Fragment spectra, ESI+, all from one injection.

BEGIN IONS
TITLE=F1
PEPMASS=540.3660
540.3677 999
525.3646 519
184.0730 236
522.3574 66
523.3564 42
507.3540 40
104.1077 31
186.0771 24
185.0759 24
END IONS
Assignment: The ion is C26H55NO8P+. Elutes at 107 s.

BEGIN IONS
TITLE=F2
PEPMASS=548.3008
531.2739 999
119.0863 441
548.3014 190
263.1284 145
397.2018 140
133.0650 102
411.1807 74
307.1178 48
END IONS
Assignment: C33H42NO6+; most likely C33H38O6 as [M+NH4]+. No structure assigned. Elutes at 128 s.
Peaks: 119.0863 C9H11+ | 133.0650 C9H9O+ | 263.1284 C15H19O4+ | 307.1178 C16H19O6+ | 397.2018 C24H29O5+ | 411.1807 C24H27O6+ | 531.2739 C33H39O6+ (NH3 lost) | 548.3014 C33H42NO6+ (precursor)

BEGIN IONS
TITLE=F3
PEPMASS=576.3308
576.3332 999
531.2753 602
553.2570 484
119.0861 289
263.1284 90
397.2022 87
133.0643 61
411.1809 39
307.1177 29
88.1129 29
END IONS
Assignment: Losses from the precursor: C2H7N to 531.2753. Fragments with one fitting formula: 119.0861 C9H11+. Formula: undetermined. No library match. Elutes at 130 s.

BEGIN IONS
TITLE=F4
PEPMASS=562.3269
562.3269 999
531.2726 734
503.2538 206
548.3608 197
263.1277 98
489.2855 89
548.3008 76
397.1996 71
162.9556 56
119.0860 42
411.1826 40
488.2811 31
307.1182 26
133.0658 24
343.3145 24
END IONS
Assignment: The ion is C26H54KNO7P+. This ion alone may not settle the call. Elutes at 137 s.

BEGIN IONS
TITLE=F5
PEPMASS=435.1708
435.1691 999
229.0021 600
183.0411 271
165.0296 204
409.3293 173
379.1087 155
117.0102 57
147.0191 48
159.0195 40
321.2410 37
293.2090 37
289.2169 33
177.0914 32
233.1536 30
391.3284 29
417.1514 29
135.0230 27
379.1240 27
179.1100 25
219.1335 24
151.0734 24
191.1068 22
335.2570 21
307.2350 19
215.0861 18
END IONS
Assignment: Ion formula probably C24H29NaO4P+. Possibly formed in the source. Elutes at 119 s.
Peaks: 147.0191 C3H9NaO3P+ | 165.0296 C3H11NaO4P+ | 229.0021 C10H7NaO3P+ | 379.1087 C20H21NaO4P+ (C4H8 lost) | 435.1691 C24H29NaO4P+ (precursor)

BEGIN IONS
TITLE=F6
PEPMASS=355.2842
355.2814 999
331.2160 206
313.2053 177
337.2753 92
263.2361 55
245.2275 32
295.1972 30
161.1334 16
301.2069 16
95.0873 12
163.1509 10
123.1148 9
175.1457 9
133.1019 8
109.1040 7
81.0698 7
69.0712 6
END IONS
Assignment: Ion formula probably C19H40NaO4+. This ion alone may not settle the call. Elutes at 134 s.

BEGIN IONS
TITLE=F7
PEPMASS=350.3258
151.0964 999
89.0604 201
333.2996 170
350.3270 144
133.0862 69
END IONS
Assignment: Tentatively 2-[2-(2-tridecoxyethoxy)ethoxy]ethanol, CCCCCCCCCCCCCOCCOCCOCCO or a related isomer (C19H40O4, [M+NH4]+). Class: Organooxygen compounds. Elutes at 136 s.
Peaks: 151.0964 C6H15O4+ | 333.2996 C19H41O4+ (NH3 lost) | 350.3270 C19H44NO4+ (precursor)
Possible structures for C19H40O4 [M+NH4]+ (probability): 2-[2-(2-tridecoxyethoxy)ethoxy]ethanol, CCCCCCCCCCCCCOCCOCCOCCO: 51% | none of these: 49%

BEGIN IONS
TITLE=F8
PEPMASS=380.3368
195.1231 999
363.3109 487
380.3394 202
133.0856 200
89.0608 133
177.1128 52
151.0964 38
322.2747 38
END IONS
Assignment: [M+NH4]+ of C20H42O5; probably 3,6,9,12-Tetraoxatetracosan-1-ol, CCCCCCCCCCCCOCCOCCOCCOCCO or a near isomer. Class: Organooxygen compounds. Elutes at 108 s.
Peaks: 195.1231 C8H19O5+ | 363.3109 C20H43O5+ (NH3 lost) | 380.3394 C20H46NO5+ (precursor)
Possible structures for C20H42O5 [M+NH4]+ (probability): 3,6,9,12-Tetraoxatetracosan-1-ol, CCCCCCCCCCCCOCCOCCOCCOCCO: 79% | 2-[2-[2-[2-(3-methylundecoxy)ethoxy]ethoxy]ethoxy]ethanol, CCCCCCCCC(C)CCOCCOCCOCCOCCO: 4% | none of these: 17%

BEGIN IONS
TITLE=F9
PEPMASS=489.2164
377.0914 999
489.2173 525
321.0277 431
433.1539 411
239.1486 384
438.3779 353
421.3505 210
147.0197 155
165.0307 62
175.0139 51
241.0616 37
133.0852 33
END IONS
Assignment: Ion formula probably C23H39O7P2+. This ion alone may not settle the call. Elutes at 129 s.
Peaks: 147.0197 C5H8O3P+ | 165.0307 C5H10O4P+ | 321.0277 C11H15O7P2+ | 377.0914 C15H23O7P2+ | 433.1539 C19H31O7P2+ (C4H8 lost) | 489.2173 C23H39O7P2+ (precursor)

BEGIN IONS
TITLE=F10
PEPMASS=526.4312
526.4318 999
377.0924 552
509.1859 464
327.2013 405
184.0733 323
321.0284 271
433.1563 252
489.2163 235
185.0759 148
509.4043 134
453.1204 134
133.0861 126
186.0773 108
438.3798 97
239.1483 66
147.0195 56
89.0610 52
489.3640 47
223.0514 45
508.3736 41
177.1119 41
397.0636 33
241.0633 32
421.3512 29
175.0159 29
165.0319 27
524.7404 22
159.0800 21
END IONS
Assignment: Losses from the precursor: NH3 to 509.4043. Fragments with one fitting formula: 89.0610 C4H9O2+. Formula: undetermined. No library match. Elutes at 129 s.

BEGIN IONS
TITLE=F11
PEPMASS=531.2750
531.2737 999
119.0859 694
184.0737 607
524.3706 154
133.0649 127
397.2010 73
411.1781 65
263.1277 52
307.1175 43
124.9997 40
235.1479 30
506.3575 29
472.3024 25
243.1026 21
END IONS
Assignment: Fragments with one fitting formula: 119.0859 C9H11+. Ranked ion formulas (unconfirmed): C26H44O9P+ (84% of fragment height). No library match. Elutes at 132 s.

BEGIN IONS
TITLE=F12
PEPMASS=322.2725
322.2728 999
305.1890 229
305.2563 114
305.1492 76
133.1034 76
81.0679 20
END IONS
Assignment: Ion formula probably C20H36NO2+. A better scan would help confirm this. Elutes at 108 s.

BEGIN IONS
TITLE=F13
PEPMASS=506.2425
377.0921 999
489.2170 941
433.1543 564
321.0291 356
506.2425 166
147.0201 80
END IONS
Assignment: C23H42NO7P2+; most likely C23H38O7P2 as [M+NH4]+. No structure assigned. Elutes at 127 s.
Peaks: 147.0201 C5H8O3P+ | 321.0291 C11H15O7P2+ | 377.0921 C15H23O7P2+ | 433.1543 C19H31O7P2+ (C4H11N lost) | 489.2170 C23H39O7P2+ (NH3 lost) | 506.2425 C23H42NO7P2+ (precursor)
Possible structures for C23H38O7P2 [M+NH4]+ (probability): CC(C)(C)c1cc(C(C)(C)C)c(OP2OCC3(CO2)COP(=O)(O)OC3)c(C(C)(C)C)c1 (in silico): 18% | none of these: 82%

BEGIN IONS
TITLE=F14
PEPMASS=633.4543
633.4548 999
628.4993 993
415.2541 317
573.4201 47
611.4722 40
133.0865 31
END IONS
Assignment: Ion formula probably C32H66NaO10+. This ion alone may not settle the call. Elutes at 138 s.

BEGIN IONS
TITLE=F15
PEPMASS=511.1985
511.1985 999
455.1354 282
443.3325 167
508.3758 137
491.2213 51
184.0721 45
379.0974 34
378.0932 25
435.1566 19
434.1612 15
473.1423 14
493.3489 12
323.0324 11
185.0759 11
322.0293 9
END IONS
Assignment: C23H38NaO7P2+; most likely C23H38O7P2 as [M+Na]+. No structure assigned. This ion alone may not settle the call. Elutes at 132 s.
Peaks: 455.1354 C19H30NaO7P2+ (C4H8 lost) | 511.1985 C23H38NaO7P2+ (precursor)

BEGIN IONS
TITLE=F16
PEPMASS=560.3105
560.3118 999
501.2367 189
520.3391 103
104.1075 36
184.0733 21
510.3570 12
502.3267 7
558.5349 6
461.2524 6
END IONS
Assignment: Likely the lipid LPC 18:1 (C26H52NO7P, [M+K]+). A better scan would help confirm this. Elutes at 110 s.
Peaks: 104.1075 C5H14NO+ | 501.2367 C23H43KO7P+ (C3H9N lost) | 520.3391 C26H51NO7P+ (HK lost) | 560.3118 C26H52KNO7P+ (precursor)

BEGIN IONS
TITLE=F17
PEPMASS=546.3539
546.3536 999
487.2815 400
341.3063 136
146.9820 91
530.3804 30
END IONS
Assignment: Likely the lipid LPC 18:0 (C26H54NO7P, [M+Na]+). Elutes at 137 s.
Peaks: 146.9820 C2H5NaO4P+ | 341.3063 C21H41O3+ | 487.2815 C23H45NaO7P+ (C3H9N lost) | 546.3536 C26H54NNaO7P+ (precursor)

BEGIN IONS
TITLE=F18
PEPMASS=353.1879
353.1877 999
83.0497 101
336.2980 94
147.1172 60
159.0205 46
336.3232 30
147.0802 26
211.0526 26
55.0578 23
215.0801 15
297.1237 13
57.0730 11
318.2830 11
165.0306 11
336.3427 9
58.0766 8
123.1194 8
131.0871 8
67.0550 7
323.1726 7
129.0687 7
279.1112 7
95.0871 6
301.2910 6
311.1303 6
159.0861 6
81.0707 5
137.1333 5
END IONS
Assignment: Losses from the precursor: C4H8 to 297.1237. Fragments with one fitting formula: 147.1172 C11H15+, 137.1333 C10H17+, 81.0707 C6H9+, 67.0550 C5H7+. Formula: undetermined. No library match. Elutes at 124 s.

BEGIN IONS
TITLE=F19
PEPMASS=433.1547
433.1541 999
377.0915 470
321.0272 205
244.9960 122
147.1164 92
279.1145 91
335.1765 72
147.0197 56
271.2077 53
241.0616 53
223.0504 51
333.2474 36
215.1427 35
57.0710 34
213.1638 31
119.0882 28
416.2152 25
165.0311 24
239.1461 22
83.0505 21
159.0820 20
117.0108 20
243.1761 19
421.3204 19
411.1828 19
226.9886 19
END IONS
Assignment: Losses from the precursor: C4H8 to 377.0915, H3PO4 to 335.1765. Fragments with one fitting formula: 147.1164 C11H15+, 57.0710 C4H9+. Ranked ion formulas (unconfirmed): C20H25N4O5S+ (80% of fragment height). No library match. Elutes at 131 s.

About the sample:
Source: Mus musculus
Study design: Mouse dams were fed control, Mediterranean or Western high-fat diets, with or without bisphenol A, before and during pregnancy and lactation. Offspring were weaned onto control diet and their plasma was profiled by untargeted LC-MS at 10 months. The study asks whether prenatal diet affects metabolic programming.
Preparation in this study: Plasma from 10-month-old offspring analysed by untargeted QTOF LC-MS; pooled plasma, experiment pool and lipid standard runs included.
Time: 10 months
Treatment: maternal Western diet plus BPA
Material: plasma
Dataset: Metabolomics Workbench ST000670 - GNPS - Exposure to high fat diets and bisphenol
